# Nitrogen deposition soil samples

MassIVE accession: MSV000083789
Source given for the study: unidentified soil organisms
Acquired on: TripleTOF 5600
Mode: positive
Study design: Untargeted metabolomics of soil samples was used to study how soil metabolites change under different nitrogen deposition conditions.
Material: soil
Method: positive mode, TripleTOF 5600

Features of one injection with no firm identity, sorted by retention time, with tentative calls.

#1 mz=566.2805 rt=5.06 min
155.0697	100	C8H11O3+
69.0347	72	C4H5O+
327.1419	35	C16H23O7+
463.2122	35
259.1141	26	C19H15O+
463.2223	23
549.2685	23
431.1893	20	C20H31O10+ (loss of C5H13NO3)
377.1897	19
345.1510	16
291.1524	15
173.0809	14	C8H13O4+
241.1036	13
367.0240	12
205.1045	9
259.1302	9
301.1420	7	C18H21O4+
173.0922	6
135.0835	5
101.0621	4
345.1624	4
The ion is C25H44NO13+. A better scan would help confirm this.

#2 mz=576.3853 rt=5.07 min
576.3851	100	precursor
463.2975	13
346.2336	12
350.2180	11
223.1568	7	C11H19N4O+
491.3009	7
227.1767	5	C12H23N2O2+
251.1458	5	C7H19N6O4+
166.0565	5
548.3890	4	C28H50N7O4+ (loss of CO)
237.1421	4
178.1313	4
86.0966	3	C5H12N+
209.1395	3
531.3697	3	C28H47N6O4+ (loss of CH3NO)
487.2503	3
364.2354	3	C18H30N5O3+
199.1770	3
110.0755	3
371.1281	3
199.1436	2	C10H19N2O2+
541.3308	2
277.2053	2
138.0661	2	C6H8N3O+
110.0693	2
364.2279	2	C13H30N7O5+
177.1011	2
237.1302	2	C6H17N6O4+
220.1053	2	C6H14N5O4+
418.2721	1
392.2246	1
301.1984	1	C12H25N6O3+
213.1486	1	C12H21O3+
155.0944	1
449.3312	1	C28H41N4O+ (loss of CH9N3O4)
291.2234	1
Likely formula C29H49N7O5 ([M+H]+, ion C29H50N7O5+). Class: Carboxylic acids and derivatives. A better scan would help confirm this.

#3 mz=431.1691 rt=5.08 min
297.0754	100	C17H13O5+ (loss of C6H14O3)
329.1039	56	C18H17O6+ (loss of C5H10O2)
151.0390	36	C8H7O3+
269.0813	29	C16H13O4+ (loss of C7H14O4)
177.0586	23
181.0606	17
236.0954	14
279.0744	11
269.1479	11
165.0538	10	C9H9O3+
149.0608	10	C9H9O2+
237.0575	10
297.0957	9	C14H17O7+ (loss of C9H10O)
343.0156	8
265.0449	7
385.0754	7
205.0513	6	C11H9O4+
333.1690	6	C19H25O5+ (loss of C4H2O3)
163.0405	6	C9H7O3+
153.0554	6	C8H9O3+
269.0970	6	C20H13O+ (loss of C3H14O7)
125.0592	5	C7H9O2+
122.1104	5
119.0812	5
153.0720	4
153.1261	4
79.0578	4
Tentative composition C23H27O8+.

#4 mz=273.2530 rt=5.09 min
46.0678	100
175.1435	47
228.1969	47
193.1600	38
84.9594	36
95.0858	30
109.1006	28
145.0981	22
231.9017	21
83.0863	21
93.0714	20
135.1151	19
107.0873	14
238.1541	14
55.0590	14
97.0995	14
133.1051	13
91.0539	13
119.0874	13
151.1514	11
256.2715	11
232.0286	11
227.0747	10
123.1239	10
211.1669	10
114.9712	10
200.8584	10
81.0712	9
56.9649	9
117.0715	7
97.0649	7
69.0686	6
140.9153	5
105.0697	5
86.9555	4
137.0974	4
Mass differences fit C2H7N to 228.1969. Low-mass fragments fit 83.0863 C6H11+. Formula: undetermined. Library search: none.

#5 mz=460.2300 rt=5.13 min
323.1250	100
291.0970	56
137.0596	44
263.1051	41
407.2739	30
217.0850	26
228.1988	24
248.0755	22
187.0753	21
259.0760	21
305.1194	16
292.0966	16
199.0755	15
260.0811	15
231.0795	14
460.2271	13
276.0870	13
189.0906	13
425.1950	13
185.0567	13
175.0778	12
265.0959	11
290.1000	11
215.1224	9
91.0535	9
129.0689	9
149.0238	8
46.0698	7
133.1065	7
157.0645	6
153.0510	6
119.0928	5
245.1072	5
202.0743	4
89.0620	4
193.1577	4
The ion is C25H34NO7+. A better scan would help confirm this.

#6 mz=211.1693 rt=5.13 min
67.0565	100
91.0556	90	C7H7+ (loss of C6H16O2)
105.0698	89	C8H9+ (loss of C5H14O2)
93.0702	82	C7H9+ (loss of C6H14O2)
95.0860	73	C7H11+ (loss of C6H12O2)
81.0724	70
55.0558	63
79.0536	54	C6H7+ (loss of C7H16O2)
77.0396	52	C6H5+ (loss of C7H18O2)
69.0679	47
83.0856	34	C6H11+ (loss of C7H12O2)
107.0822	34
133.1003	33	C10H13+ (loss of C3H10O2)
119.0867	31
109.0994	27
152.0591	23
137.1034	11
55.0653	10
56.9660	7
175.1505	6
109.0645	5	C7H9O+ (loss of C6H14O)
Likely formula C13H22O2 ([M+H]+, ion C13H23O2+).

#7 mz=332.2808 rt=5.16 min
279.2325	100	C18H31O2+ (loss of 2 H2O + NH3)
81.0700	42	C6H9+
95.0845	41	C7H11+
123.1151	28
109.1035	26
79.0570	21
80.0517	20
133.0619	18
69.0708	16	C5H9+
97.0646	16	C6H9O+
97.1020	15	C7H13+
173.1329	14	C13H17+ (loss of C5H21NO4)
261.2346	14
83.0852	13	C6H11+
91.0554	12	C7H7+
67.0545	12	C5H7+
93.0685	12
175.1459	12
111.0783	11
135.1151	11
296.2518	11
147.1187	11
107.0876	10
219.1716	10
57.0717	9
107.0494	9	C7H7O+
85.0626	8
149.1389	8
84.9600	7
104.0579	7
223.1678	7
55.0560	6
55.0191	6	C3H3O+
179.1406	6
161.1304	6
71.0512	6
Tentative composition C18H38NO4+.

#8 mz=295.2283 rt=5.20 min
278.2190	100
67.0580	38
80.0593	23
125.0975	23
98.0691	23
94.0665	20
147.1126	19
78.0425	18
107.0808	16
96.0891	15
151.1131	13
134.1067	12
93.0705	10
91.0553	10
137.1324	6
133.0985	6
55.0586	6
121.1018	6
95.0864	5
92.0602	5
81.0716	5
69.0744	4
The ion is C18H31O3+. A better scan would help confirm this. Much of the strong signal is not assigned to this ion.

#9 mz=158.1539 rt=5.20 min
158.1531	100	precursor
102.0914	80	C5H12NO+ (loss of C4H8)
57.0713	23
41.0406	22
143.0771	13
46.0286	12	CH4NO+ (loss of C8H16)
115.0566	12
67.0585	9
74.0581	6
46.0335	4
Tentative composition C9H20NO+. This spectrum alone may not be enough to confirm it.

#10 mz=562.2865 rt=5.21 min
545.2594	100	C26H41O12+ (loss of NH3)
562.2840	48	precursor
173.0802	36	C8H13O4+
345.1557	20	C16H25O8+
155.0706	19	C8H11O3+
111.0442	9	C6H7O2+
201.1117	9	C10H17O4+
545.2920	5
Tentative composition C26H44NO12+.

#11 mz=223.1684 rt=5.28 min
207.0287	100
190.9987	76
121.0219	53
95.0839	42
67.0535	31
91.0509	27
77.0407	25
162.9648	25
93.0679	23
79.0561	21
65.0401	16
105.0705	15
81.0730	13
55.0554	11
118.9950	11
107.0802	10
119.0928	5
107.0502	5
Tentative composition C14H23O2+. A better scan would help confirm this. Much of the strong signal is not assigned to this ion.

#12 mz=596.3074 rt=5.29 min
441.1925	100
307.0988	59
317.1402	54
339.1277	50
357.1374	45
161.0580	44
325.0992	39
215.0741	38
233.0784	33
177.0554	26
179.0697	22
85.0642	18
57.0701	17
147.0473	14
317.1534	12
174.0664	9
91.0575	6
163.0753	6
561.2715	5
Low-mass fragments fit 57.0701 C4H9+. Formula candidates: C25H51NNaO11S+ (score 0.11, explains 100%). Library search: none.

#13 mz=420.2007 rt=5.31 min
119.0484	100	C8H7O+
283.1176	44	C14H19O6+ (loss of C8H11NO)
265.1061	16	C14H17O5+ (loss of C8H13NO2)
91.0552	7	C7H7+
129.0541	7	C6H9O3+
111.0439	6	C6H7O2+
81.0344	5	C5H5O+
83.0493	5	C5H7O+
69.0343	4	C4H5O+
137.0578	4
Likely formula C22H26O7 ([M+NH4]+, ion C22H30NO7+).

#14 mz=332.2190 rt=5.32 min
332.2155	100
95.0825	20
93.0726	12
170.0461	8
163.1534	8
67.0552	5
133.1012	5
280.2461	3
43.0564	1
Low-mass fragments fit 133.1012 C10H13+, 67.0552 C5H7+. Formula: undetermined. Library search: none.

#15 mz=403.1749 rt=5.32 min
119.0495	100	C8H7O+
91.0549	19	C7H7+
265.1091	12	C14H17O5+ (loss of C8H10O2)
283.1144	10	C21H15O+ (loss of CH12O6)
137.0573	9
111.0438	9	C6H7O2+
69.0345	6	C4H5O+
129.0551	5	C6H9O3+
Likely formula C22H26O7 ([M+H]+, ion C22H27O7+). Class: Benzene and substituted derivatives.
